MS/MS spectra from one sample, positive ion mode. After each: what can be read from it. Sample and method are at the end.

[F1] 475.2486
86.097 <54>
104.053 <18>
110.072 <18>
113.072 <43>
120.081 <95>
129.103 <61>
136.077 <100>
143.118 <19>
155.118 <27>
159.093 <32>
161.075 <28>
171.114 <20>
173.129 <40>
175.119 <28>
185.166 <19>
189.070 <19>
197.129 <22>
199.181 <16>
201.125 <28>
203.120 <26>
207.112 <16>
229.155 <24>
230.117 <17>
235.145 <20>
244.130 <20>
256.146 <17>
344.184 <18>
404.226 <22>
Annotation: Small ions: 159.093 C10H11N2+, 136.077 C8H10NO+, 113.072 C5H9N2O+, 86.097 C5H12N+. Often a marker: 159.093 (tryptophan immonium), 136.077 (tyrosine immonium), 86.097 (leucine or isoleucine immonium); isomers are possible. Tentative formulas, best first: C22H39N2O7S+ (91% of fragment height). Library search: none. It comes off at 3.8 min.

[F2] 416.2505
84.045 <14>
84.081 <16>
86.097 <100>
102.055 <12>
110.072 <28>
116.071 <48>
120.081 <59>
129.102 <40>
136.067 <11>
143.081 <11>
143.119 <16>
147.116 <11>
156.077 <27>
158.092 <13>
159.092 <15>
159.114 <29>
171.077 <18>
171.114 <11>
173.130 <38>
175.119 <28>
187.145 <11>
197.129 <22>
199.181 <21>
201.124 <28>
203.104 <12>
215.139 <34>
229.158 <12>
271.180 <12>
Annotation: Small ions: 171.077 C7H11N2O3+, 159.092 C10H11N2+, 158.092 C6H12N3O2+, 156.077 C6H10N3O2+, 116.071 C5H10NO2+, 102.055 C4H8NO2+, 86.097 C5H12N+, 84.081 C5H10N+, 84.045 C4H6NO+. Often a marker: 159.092 (tryptophan immonium), 86.097 (leucine or isoleucine immonium), 84.081 (lysine or pipecolate immonium); isomers are possible. Tentative formulas, best first: C18H34N5O6+ (97% of fragment height). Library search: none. It comes off at 3.8 min.

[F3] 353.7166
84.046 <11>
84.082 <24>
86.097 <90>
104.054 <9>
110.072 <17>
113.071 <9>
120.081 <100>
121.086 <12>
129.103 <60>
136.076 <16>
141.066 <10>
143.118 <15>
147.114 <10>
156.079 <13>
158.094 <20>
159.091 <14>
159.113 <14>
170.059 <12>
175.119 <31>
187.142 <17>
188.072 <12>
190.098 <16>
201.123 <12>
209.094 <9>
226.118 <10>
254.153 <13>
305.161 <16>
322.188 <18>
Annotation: Small ions: 141.066 C6H9N2O2+, 113.071 C5H9N2O+, 86.097 C5H12N+, 84.082 C5H10N+, 84.046 C4H6NO+. Often a marker: 86.097 (leucine or isoleucine immonium), 84.082 (lysine or pipecolate immonium); isomers are possible. Formula: undetermined. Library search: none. It comes off at 3.8 min.

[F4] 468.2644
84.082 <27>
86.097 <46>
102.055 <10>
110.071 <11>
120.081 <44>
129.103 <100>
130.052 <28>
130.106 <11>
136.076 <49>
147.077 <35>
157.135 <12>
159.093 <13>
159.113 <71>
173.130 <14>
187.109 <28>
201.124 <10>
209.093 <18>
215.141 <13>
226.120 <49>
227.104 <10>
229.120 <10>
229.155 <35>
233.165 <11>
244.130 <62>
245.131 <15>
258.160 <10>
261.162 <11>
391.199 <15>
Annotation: Small ions: 157.135 C8H17N2O+, 147.077 C5H11N2O3+, 110.071 C5H8N3+, 102.055 C4H8NO2+, 86.097 C5H12N+. Often a marker: 86.097 (leucine or isoleucine immonium); isomers are possible. Formula: undetermined. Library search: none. It comes off at 3.9 min.

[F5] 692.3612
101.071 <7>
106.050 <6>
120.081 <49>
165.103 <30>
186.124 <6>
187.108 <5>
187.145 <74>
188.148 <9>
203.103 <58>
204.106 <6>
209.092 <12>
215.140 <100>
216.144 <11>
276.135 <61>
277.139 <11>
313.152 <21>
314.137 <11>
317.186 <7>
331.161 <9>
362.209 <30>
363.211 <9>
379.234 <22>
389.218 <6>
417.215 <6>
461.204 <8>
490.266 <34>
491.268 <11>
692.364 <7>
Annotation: Small ions: 106.050 C3H8NO3+, 101.071 C4H9N2O+. Formula: undetermined. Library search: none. It comes off at 3.9 min.

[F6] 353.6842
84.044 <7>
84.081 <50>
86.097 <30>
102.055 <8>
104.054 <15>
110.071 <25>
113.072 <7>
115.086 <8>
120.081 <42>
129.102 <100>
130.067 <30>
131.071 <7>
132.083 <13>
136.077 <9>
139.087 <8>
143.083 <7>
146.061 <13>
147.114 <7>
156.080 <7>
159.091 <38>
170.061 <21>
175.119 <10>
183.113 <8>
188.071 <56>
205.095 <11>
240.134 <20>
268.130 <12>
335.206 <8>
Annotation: Small ions: 139.087 C7H11N2O+, 136.077 C8H10NO+, 113.072 C5H9N2O+, 110.071 C5H8N3+, 102.055 C4H8NO2+, 86.097 C5H12N+, 84.081 C5H10N+, 84.044 C4H6NO+. Often a marker: 110.071 (histidine immonium), 86.097 (leucine or isoleucine immonium), 84.081 (lysine or pipecolate immonium); isomers are possible. Formula: undetermined. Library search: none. It comes off at 3.9 min.

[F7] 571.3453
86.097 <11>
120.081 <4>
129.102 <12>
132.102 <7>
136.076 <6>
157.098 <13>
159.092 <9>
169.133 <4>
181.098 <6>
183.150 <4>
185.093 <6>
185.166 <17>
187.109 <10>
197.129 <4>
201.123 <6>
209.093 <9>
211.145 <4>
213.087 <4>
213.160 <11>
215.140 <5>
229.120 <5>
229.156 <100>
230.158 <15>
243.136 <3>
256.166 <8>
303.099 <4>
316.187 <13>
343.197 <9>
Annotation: Tentative formulas, best first: C26H47N6O8+ (94% of fragment height). The first would be C26H46N6O8 as [M+H]+. Assuming C26H47N6O8+: main product ions: 316.187 C14H26N3O5+, 256.166 C12H22N3O3+, 229.156 C11H21N2O3+, 215.140 C10H19N2O3+, 213.160 C11H21N2O2+, 209.093 C10H13N2O3+, 201.123 C9H17N2O3+, 187.109 C8H15N2O3+, 185.166 C10H21N2O+, 185.093 C8H13N2O3+, 183.150 C10H19N2O+, 181.098 C9H13N2O2+, 159.092 C10H11N2+, 157.098 C7H13N2O2+, 136.076 C8H10NO+, 132.102 C6H14NO2+, 86.097 C5H12N+. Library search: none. It comes off at 3.9 min.

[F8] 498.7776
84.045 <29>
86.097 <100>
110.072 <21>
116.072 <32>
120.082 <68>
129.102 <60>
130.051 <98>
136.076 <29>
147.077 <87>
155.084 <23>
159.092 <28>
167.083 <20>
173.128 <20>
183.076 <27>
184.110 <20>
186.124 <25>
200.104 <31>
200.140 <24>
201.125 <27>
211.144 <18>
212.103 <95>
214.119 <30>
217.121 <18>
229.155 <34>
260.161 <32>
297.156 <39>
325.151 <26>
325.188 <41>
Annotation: Small ions: 159.092 C10H11N2+, 147.077 C5H11N2O3+, 130.051 C5H8NO3+, 116.072 C5H10NO2+, 86.097 C5H12N+, 84.045 C4H6NO+. Often a marker: 159.092 (tryptophan immonium), 86.097 (leucine or isoleucine immonium), 84.045 (glutamate or glutamine fragment); isomers are possible. Formula: undetermined. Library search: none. It comes off at 3.9 min.

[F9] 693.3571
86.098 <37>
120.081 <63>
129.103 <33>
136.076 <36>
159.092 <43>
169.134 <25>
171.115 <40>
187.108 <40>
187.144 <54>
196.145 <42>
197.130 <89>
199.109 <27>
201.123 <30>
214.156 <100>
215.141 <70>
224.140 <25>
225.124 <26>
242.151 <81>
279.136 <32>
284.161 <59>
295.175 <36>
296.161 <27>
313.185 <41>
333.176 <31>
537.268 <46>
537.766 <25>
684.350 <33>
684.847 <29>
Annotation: Small ions: 159.092 C10H11N2+. Often a marker: 159.092 (tryptophan immonium); isomers are possible. Formula: undetermined. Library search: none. It comes off at 3.9 min.

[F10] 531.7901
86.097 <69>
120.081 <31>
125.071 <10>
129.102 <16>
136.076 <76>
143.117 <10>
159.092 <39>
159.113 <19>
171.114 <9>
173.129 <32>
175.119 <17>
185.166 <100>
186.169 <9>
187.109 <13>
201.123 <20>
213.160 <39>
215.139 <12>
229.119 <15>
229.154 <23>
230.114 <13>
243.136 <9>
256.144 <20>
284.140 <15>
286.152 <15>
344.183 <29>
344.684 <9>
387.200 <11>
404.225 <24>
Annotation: Small ions: 159.092 C10H11N2+, 136.076 C8H10NO+, 86.097 C5H12N+. Often a marker: 159.092 (tryptophan immonium), 136.076 (tyrosine immonium), 86.097 (leucine or isoleucine immonium); isomers are possible. Formula: undetermined. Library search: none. It comes off at 3.9 min.

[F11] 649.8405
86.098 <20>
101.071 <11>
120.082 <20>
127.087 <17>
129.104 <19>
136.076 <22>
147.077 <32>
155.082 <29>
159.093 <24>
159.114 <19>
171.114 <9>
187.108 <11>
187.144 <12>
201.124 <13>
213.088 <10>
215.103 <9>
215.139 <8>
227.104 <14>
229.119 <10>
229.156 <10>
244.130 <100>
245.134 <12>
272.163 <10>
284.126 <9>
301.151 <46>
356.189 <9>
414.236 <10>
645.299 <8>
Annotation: Small ions: 159.093 C10H11N2+, 147.077 C5H11N2O3+, 127.087 C6H11N2O+, 101.071 C4H9N2O+. Often a marker: 159.093 (tryptophan immonium); isomers are possible. Formula: undetermined. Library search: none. It comes off at 3.9 min.

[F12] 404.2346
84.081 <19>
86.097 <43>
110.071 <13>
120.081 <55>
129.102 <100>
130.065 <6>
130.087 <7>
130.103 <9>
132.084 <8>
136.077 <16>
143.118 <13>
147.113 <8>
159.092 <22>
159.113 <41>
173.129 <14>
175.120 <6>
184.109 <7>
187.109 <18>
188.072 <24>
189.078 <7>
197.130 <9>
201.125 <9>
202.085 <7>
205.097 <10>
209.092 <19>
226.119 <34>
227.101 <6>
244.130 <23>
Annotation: Small ions: 159.092 C10H11N2+, 147.113 C6H15N2O2+, 136.077 C8H10NO+, 130.087 C6H12NO2+, 130.065 C9H8N+, 110.071 C5H8N3+, 86.097 C5H12N+, 84.081 C5H10N+. Often a marker: 159.092 (tryptophan immonium), 136.077 (tyrosine immonium), 86.097 (leucine or isoleucine immonium); isomers are possible. Formula: undetermined. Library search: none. It comes off at 4.0 min.

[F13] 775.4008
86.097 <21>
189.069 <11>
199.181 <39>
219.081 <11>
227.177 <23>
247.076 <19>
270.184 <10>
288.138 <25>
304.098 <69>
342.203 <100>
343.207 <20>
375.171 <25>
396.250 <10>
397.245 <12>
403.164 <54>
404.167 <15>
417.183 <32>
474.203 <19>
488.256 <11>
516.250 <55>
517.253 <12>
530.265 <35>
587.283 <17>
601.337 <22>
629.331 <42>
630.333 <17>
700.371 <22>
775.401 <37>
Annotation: Mass differences fit C2H5NO2 to 700.371. Small ions: 86.097 C5H12N+. Often a marker: 86.097 (leucine or isoleucine immonium); isomers are possible. Formula: undetermined. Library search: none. It comes off at 4.0 min.

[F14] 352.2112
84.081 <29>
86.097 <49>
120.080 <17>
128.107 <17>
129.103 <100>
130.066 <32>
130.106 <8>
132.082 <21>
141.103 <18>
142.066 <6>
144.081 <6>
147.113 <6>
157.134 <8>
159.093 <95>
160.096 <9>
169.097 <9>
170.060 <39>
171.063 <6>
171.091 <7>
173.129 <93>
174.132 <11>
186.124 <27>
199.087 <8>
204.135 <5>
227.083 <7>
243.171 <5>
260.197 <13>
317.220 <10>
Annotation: Small ions: 159.093 C10H11N2+, 147.113 C6H15N2O2+, 144.081 C10H10N+, 142.066 C10H8N+, 141.103 C7H13N2O+, 132.082 C9H10N+, 130.066 C9H8N+, 86.097 C5H12N+, 84.081 C5H10N+. Often a marker: 159.093 (tryptophan immonium), 130.066 (indole methylene), 86.097 (leucine or isoleucine immonium); isomers are possible. Formula: undetermined. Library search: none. It comes off at 4.0 min.

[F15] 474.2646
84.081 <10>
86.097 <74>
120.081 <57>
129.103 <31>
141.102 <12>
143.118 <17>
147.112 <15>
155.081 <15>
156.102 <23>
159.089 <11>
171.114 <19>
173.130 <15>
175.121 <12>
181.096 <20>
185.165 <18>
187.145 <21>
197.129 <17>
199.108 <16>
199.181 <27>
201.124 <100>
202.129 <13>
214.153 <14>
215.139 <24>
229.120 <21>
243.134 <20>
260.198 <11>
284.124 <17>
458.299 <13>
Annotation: Small ions: 86.097 C5H12N+, 84.081 C5H10N+. Often a marker: 86.097 (leucine or isoleucine immonium); isomers are possible. Formula: undetermined. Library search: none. It comes off at 4.0 min.

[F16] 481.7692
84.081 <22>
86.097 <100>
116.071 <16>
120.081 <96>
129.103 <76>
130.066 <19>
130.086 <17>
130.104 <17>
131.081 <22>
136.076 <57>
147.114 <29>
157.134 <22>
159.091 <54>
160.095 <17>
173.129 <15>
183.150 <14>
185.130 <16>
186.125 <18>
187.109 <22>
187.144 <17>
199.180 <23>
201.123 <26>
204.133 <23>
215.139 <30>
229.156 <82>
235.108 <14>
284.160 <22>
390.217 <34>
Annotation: Small ions: 159.091 C10H11N2+, 131.081 C5H11N2O2+, 130.066 C9H8N+, 116.071 C5H10NO2+, 86.097 C5H12N+, 84.081 C5H10N+. Often a marker: 159.091 (tryptophan immonium), 130.066 (indole methylene), 86.097 (leucine or isoleucine immonium); isomers are possible. Formula: undetermined. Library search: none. It comes off at 4.0 min.

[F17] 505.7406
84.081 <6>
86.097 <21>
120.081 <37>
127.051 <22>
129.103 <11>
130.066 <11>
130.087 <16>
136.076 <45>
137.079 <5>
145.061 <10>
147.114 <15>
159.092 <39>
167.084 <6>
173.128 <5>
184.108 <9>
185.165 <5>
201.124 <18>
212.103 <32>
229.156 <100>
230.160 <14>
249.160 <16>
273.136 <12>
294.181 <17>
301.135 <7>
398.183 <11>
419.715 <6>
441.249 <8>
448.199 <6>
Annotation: Small ions: 159.092 C10H11N2+, 145.061 C5H9N2O3+, 136.076 C8H10NO+, 130.087 C6H12NO2+, 130.066 C9H8N+, 127.051 C5H7N2O2+, 86.097 C5H12N+, 84.081 C5H10N+. Often a marker: 159.092 (tryptophan immonium), 136.076 (tyrosine immonium), 86.097 (leucine or isoleucine immonium); isomers are possible. Formula: undetermined. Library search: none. It comes off at 4.1 min.

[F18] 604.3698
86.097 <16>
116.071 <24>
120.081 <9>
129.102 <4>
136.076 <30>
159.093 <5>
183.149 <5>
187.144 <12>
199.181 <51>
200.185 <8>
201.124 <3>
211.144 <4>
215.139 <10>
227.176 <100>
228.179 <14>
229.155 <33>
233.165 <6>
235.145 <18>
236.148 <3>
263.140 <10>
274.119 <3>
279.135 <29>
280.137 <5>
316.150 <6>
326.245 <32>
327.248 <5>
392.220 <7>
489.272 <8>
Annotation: Tentatively CC(C)CC(NC(=O)C(NC(=O)C(N)Cc1ccc(O)cc1)C(C)C)C(=O)NC(CC(C)C)C(=O)N1CCCC1C(=O)O or a related isomer (C31H49N5O7, [M+H]+). Likely class: Polypeptides. Confidence 0.51. It comes off at 4.1 min.
Peaks:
86.097 = C5H12N+
116.071 = C5H10NO2+
136.076 = C8H10NO+
159.093 = C10H11N2+
183.149 = C10H19N2O+
187.144 = C9H19N2O2+
199.181 = C11H23N2O+
227.176 = C12H23N2O2+
229.155 = C11H21N2O3+
233.165 = C14H21N2O+
235.145 = C13H19N2O2+
263.140 = C14H19N2O3+
279.135 = C14H19N2O4+
316.150 = C13H22N3O6+
326.245 = C17H32N3O3+
392.220 = C20H30N3O5+
489.272 = C25H37N4O6+

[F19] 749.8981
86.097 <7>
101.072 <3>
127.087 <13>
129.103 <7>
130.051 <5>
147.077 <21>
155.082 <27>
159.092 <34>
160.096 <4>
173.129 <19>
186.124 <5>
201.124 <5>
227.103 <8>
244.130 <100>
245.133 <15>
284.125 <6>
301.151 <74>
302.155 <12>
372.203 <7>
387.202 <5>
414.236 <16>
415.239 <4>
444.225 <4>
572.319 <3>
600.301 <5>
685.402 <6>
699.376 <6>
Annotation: Small ions: 159.092 C10H11N2+, 147.077 C5H11N2O3+, 86.097 C5H12N+. Often a marker: 159.092 (tryptophan immonium); isomers are possible. Formula: undetermined. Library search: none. It comes off at 4.2 min.

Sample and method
Sample origin: Kyphosus
MS platform: maXis
Preparation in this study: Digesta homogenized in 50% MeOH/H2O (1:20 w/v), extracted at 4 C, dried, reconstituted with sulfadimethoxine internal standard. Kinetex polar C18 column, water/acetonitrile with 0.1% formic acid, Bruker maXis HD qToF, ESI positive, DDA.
Run details: gut section: pyloric caeca; extract: 50% MeOH/H2O; method: polar C18, ESI positive, DDA, maXis HD; material: gut digesta
Title: Fishgut Samples from Kona June 2019
Tags: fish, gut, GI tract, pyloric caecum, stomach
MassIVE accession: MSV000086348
